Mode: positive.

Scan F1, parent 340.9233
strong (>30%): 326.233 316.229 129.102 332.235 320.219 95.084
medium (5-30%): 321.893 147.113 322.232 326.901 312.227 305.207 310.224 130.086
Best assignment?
Formula: undetermined. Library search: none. It comes off at 360 s.

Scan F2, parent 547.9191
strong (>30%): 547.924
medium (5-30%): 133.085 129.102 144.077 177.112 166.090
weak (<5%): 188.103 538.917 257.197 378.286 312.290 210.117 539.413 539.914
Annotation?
Formula: undetermined. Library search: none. It comes off at 361 s.

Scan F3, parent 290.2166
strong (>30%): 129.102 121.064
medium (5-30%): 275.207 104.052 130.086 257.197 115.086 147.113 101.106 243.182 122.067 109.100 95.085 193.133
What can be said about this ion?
Low-mass fragments fit 115.086 C5H11N2O+, 101.106 C5H13N2+. Formula: undetermined. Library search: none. It comes off at 362 s.

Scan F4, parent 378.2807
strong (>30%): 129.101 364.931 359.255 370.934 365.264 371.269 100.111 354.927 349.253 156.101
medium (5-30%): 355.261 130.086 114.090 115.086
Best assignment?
Low-mass fragments fit 115.086 C5H11N2O+, 100.111 C6H14N+. Formula: undetermined. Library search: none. It comes off at 363 s.

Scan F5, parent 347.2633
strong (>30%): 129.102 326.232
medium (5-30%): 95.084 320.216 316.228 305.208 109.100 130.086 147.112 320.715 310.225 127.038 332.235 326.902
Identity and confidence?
Candidate ion formulas, none certain: C21H35N2O2+ (53% of fragment height). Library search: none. It comes off at 364 s.

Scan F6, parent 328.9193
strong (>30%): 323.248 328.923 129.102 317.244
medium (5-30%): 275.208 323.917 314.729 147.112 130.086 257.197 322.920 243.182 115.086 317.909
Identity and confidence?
Low-mass fragments fit 115.086 C5H11N2O+. Formula: undetermined. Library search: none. It comes off at 365 s.

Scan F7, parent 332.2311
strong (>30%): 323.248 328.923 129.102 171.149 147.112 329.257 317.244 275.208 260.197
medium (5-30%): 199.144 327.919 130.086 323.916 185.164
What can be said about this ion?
Formula: undetermined. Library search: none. It comes off at 365 s.

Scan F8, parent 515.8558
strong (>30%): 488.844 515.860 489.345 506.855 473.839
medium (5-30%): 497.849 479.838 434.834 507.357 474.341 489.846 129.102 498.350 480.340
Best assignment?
Neutral losses: H2O to 497.849, HCN to 488.844, 2 H2O to 479.838. Formula: undetermined. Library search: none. It comes off at 366 s.

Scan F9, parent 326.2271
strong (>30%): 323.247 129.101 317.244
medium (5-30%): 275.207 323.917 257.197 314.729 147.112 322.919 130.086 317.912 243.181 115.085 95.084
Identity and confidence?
Low-mass fragments fit 115.085 C5H11N2O+. Formula: undetermined. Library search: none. It comes off at 367 s.

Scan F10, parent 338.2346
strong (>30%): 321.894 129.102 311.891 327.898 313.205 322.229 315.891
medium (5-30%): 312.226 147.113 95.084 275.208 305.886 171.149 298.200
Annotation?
Formula: undetermined. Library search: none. It comes off at 367 s.

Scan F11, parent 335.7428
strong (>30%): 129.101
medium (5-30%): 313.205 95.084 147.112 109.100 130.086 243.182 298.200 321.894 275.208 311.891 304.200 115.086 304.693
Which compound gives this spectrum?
Low-mass fragments fit 115.086 C5H11N2O+. Formula: undetermined. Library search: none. It comes off at 368 s.

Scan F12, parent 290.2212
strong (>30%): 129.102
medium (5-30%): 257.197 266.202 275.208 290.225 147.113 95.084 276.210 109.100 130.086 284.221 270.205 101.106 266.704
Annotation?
Low-mass fragments fit 101.106 C5H13N2+. Candidate ion formulas, none certain: C17H28N3O+ (53% of fragment height). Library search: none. It comes off at 369 s.

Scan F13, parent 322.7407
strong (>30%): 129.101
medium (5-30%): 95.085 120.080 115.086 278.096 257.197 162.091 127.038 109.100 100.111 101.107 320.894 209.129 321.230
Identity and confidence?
Low-mass fragments fit 115.086 C5H11N2O+, 101.107 C5H13N2+, 100.111 C6H14N+. Formula: undetermined. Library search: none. It comes off at 372 s.

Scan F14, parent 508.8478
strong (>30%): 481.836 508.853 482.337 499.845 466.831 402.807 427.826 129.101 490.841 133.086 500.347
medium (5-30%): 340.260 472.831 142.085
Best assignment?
Neutral losses: H2O to 490.841, HCN to 481.836, 2 H2O to 472.831. Formula: undetermined. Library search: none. It comes off at 373 s.

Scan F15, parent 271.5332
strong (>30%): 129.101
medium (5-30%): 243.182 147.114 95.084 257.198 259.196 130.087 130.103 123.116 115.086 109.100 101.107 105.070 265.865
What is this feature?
Formula: undetermined. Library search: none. It comes off at 373 s.

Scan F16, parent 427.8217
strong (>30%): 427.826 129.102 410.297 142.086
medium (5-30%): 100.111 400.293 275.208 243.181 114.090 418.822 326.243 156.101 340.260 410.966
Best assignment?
Low-mass fragments fit 100.111 C6H14N+. Formula: undetermined. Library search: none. It comes off at 375 s.

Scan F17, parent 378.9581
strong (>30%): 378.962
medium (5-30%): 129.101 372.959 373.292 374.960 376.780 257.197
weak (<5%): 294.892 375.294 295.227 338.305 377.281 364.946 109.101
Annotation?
Low-mass fragments fit 109.101 C8H13+. Formula: undetermined. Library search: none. It comes off at 375 s.

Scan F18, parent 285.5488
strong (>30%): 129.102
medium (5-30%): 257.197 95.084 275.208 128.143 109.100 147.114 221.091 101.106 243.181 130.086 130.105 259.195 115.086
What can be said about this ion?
Formula: undetermined. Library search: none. It comes off at 376 s.

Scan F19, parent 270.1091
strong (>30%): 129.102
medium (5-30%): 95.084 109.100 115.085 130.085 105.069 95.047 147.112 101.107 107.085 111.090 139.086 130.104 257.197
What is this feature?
Low-mass fragments fit 115.085 C5H11N2O+, 101.107 C5H13N2+. Candidate ion formulas, none certain: C11H16N3O5+ (85% of fragment height). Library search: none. It comes off at 378 s.

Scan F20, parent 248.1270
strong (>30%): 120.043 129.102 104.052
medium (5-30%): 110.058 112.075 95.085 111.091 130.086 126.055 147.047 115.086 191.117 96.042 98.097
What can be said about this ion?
Ion formula probably C14H18NO3+. It comes off at 379 s.

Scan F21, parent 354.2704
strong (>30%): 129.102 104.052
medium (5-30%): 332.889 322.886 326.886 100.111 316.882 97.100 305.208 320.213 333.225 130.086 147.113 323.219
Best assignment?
Low-mass fragments fit 100.111 C6H14N+, 97.100 C7H13+. Formula: undetermined. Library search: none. It comes off at 381 s.

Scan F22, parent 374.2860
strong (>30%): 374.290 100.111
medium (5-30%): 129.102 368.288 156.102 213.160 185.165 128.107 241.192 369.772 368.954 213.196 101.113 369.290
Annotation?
Low-mass fragments fit 100.111 C6H14N+. Formula: undetermined. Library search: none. It comes off at 381 s.

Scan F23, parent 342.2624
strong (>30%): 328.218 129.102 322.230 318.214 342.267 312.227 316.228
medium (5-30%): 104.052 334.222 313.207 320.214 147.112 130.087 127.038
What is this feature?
Formula: undetermined. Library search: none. It comes off at 382 s.

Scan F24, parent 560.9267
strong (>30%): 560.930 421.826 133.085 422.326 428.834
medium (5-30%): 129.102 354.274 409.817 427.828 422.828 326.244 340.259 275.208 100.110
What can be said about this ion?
Low-mass fragments fit 100.110 C6H14N+. Formula: undetermined. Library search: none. It comes off at 383 s.

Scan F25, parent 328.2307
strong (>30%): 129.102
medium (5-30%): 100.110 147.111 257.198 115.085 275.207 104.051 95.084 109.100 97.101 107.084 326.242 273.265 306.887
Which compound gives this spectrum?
Low-mass fragments fit 115.085 C5H11N2O+, 100.110 C6H14N+, 97.101 C7H13+. Candidate ion formulas, none certain: C15H30N5O3+ (71% of fragment height). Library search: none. It comes off at 384 s.

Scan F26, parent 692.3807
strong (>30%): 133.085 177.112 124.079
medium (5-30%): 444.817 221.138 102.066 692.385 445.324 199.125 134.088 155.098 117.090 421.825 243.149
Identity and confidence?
Ion formula probably C33H58NO14+. This scan alone may not settle the call. It comes off at 384 s.

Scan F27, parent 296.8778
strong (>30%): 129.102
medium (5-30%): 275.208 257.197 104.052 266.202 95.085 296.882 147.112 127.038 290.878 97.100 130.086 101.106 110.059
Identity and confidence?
Formula: undetermined. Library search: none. It comes off at 387 s.

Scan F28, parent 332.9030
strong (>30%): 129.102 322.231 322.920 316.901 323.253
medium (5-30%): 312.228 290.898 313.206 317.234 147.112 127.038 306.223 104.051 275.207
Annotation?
Formula: undetermined. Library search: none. It comes off at 388 s.

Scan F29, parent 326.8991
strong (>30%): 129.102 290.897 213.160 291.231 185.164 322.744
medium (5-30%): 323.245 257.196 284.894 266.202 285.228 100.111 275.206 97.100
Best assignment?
Low-mass fragments fit 100.111 C6H14N+, 97.100 C7H13+. Formula: undetermined. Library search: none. It comes off at 390 s.

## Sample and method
Species: Photorhabdus or Xenorhabdus
Instrument: impact
Preparation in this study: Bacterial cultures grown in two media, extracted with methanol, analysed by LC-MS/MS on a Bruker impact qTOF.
Material: bacterial culture extract
Extract: methanol
Method: Bruker impact qTOF LC-MS/MS
Title: PhotoXeno Thai screen
